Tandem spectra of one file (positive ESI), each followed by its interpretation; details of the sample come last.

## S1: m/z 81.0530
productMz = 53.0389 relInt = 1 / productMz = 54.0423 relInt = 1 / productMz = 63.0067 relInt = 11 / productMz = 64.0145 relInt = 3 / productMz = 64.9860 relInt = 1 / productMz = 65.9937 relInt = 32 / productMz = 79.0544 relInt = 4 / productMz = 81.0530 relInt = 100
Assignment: Tentative composition C5H6N+. The selected precursor is its M+1 isotope peak. RT = 18.5 min

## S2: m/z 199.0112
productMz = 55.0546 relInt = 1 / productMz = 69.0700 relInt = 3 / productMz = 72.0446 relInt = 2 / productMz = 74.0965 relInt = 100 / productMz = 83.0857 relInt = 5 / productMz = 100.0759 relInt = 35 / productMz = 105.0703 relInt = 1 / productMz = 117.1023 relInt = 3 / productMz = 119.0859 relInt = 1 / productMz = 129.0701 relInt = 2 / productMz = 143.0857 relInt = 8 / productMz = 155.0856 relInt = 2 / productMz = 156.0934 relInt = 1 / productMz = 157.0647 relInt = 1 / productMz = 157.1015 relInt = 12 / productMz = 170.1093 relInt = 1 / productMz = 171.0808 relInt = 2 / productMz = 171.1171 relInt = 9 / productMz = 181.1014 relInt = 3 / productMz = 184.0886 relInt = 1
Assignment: Reads as nickel adduct ion (NiC4H13O5+). A better scan would help confirm this. Confidence 0.72. RT = 18.5 min

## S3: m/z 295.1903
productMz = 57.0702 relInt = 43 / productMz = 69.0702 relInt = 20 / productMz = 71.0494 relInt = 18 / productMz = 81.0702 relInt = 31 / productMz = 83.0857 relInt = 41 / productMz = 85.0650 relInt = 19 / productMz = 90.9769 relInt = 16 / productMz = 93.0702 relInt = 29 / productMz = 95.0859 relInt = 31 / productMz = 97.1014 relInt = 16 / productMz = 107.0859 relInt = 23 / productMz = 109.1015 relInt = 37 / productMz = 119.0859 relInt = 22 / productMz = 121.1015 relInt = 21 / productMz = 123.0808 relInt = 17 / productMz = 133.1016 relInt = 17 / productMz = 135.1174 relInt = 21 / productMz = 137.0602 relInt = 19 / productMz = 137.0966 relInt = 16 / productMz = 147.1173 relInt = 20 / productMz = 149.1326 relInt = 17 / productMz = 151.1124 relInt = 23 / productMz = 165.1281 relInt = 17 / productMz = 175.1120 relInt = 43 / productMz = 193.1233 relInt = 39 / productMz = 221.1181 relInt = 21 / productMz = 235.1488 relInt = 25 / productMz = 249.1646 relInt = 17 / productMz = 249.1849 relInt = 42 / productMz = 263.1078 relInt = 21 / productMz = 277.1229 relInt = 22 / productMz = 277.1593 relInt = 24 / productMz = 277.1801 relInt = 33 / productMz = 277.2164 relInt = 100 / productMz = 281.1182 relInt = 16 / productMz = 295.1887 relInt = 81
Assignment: The ion is C17H27O4+. Confidence 1.00. RT = 18.6 min.
Annotated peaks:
  295.1887: precursor
  277.1801: C17H25O3+ (H2O lost)
  249.1849: C16H25O2+ (CH2O2 lost)
  221.1181: C13H17O3+ (C4H10O lost)
  193.1233: C12H17O2+
  175.1120: C12H15O+
  165.1281: C11H17O+
  151.1124: C10H15O+
  149.1326: C11H17+
  147.1173: C11H15+
  137.0966: C9H13O+
  137.0602: C8H9O2+
  135.1174: C10H15+
  133.1016: C10H13+
  123.0808: C8H11O+
  121.1015: C9H13+
  119.0859: C9H11+
  109.1015: C8H13+
  107.0859: C8H11+
  97.1014: C7H13+
  95.0859: C7H11+
  93.0702: C7H9+
  85.0650: C5H9O+
  83.0857: C6H11+
  81.0702: C6H9+
  71.0494: C4H7O+
  69.0702: C5H9+
  57.0702: C4H9+

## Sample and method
Instrument: Q Exactive HF
Method: LC-HRMS Q Exactive HF, positive mode
Setting: river, Luxembourg monitoring
Extract: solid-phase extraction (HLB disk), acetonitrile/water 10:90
Material: river surface water
Title: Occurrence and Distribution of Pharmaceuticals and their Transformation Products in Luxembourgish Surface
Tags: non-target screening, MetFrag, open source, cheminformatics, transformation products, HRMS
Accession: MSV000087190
